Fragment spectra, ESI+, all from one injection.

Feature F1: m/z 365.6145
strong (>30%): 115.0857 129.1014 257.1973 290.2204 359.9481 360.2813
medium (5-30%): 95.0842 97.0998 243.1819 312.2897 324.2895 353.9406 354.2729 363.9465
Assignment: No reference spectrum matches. No formula scored well. Small ions: 115.0857 C5H11N2O+, 97.0998 C7H13+. It comes off at 6.0 min.

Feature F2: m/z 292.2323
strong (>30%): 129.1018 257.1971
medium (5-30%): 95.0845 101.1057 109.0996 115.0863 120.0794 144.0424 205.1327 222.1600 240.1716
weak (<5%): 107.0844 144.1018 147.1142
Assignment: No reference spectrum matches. Candidate ion formulas, none certain: C12H30N5O3+, score 0.09. Precursor loses H2O + NH3 to 257.1971. Small ions: 115.0863 C5H11N2O+, 101.1057 C5H13N2+. It comes off at 6.0 min.

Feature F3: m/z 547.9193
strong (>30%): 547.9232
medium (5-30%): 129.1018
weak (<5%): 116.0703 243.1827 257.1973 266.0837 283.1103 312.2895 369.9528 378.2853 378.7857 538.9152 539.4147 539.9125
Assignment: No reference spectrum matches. No formula scored well. Small ions: 116.0703 C5H10NO2+. It comes off at 6.0 min.

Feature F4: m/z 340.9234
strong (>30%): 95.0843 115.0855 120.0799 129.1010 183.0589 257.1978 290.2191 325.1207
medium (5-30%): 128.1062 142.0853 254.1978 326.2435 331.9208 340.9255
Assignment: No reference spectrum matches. No formula scored well. Small ions: 115.0855 C5H11N2O+. It comes off at 6.0 min.

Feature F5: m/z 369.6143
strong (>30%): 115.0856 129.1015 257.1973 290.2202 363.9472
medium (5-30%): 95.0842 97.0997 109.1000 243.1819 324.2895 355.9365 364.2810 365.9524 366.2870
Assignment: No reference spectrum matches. No formula scored well. Small ions: 115.0856 C5H11N2O+, 97.0997 C7H13+. It comes off at 6.0 min.

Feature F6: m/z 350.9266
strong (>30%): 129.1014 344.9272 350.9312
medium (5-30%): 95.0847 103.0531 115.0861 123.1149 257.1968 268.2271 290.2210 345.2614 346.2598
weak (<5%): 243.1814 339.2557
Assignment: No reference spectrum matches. No formula scored well. Small ions: 115.0861 C5H11N2O+. It comes off at 6.1 min.

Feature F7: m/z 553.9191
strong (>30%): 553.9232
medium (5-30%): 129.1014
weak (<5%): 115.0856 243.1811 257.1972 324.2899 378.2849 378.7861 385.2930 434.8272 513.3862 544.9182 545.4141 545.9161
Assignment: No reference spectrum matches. No formula scored well. Small ions: 115.0856 C5H11N2O+. It comes off at 6.1 min.

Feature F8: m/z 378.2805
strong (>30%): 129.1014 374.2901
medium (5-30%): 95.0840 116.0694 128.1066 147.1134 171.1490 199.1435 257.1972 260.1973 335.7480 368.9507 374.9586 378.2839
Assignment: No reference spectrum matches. No formula scored well. Small ions: 116.0694 C5H10NO2+. It comes off at 6.1 min.

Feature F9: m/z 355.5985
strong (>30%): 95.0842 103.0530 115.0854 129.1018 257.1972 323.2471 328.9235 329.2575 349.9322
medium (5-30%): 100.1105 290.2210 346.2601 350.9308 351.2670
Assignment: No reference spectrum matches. No formula scored well. Small ions: 115.0854 C5H11N2O+, 100.1105 C6H14N+. It comes off at 6.1 min.

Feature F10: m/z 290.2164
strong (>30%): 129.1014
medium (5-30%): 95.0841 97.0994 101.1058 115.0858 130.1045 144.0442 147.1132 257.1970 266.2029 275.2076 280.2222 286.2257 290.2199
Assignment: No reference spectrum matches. No formula scored well. Small ions: 115.0858 C5H11N2O+, 101.1058 C5H13N2+, 97.0994 C7H13+. It comes off at 6.1 min.

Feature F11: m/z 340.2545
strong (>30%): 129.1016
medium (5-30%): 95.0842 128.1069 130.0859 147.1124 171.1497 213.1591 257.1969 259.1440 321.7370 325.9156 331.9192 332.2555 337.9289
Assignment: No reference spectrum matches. No formula scored well. It comes off at 6.1 min.

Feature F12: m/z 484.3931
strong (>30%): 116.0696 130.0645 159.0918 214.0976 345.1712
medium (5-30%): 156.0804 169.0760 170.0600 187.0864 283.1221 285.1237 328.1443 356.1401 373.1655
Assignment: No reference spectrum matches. No formula scored well. Small ions: 116.0696 C5H10NO2+. It comes off at 6.2 min.

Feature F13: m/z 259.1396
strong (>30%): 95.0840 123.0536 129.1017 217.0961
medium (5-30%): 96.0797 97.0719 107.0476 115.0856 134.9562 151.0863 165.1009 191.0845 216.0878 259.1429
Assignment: [M+H]+ of C15H18N2O2; best candidate, uncertain: lumizinone A, CC(C)Cc1ncc(Cc2ccc(O)cc2)[nH]c1=O. This scan alone may not settle the call. It comes off at 6.2 min.
Assigned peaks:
- 95.0840 C7H11+
- 96.0797 C6H10N+
- 107.0476 C7H7O+
- 115.0856 C5H11N2O+
- 123.0536 C6H7N2O+
- 151.0863 C8H11N2O+
- 165.1009 C9H13N2O+ (C6H6O lost)
- 217.0961 C12H13N2O2+ (C3H6 lost)
- 259.1429 precursor
Structure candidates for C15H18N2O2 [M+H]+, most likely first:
- 66% lumizinone A, CC(C)Cc1ncc(Cc2ccc(O)cc2)[nH]c1=O
- 34% none of these

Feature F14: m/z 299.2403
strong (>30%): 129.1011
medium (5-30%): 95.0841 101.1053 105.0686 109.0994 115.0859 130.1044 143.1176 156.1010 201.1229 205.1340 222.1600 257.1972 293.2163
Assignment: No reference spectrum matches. No formula scored well. Small ions: 115.0859 C5H11N2O+, 101.1053 C5H13N2+. It comes off at 6.2 min.

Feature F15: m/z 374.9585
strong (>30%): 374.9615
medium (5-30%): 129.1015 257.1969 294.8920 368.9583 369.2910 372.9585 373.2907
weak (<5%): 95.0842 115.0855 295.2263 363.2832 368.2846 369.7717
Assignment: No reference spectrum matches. No formula scored well. Small ions: 115.0855 C5H11N2O+. It comes off at 6.2 min.

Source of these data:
Sample origin: Photorhabdus or Xenorhabdus
Acquired on: impact
Preparation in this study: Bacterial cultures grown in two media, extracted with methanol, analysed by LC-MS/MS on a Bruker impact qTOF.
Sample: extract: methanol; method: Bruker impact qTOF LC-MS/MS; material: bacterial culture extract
Study: PhotoXeno Thai screen
Repository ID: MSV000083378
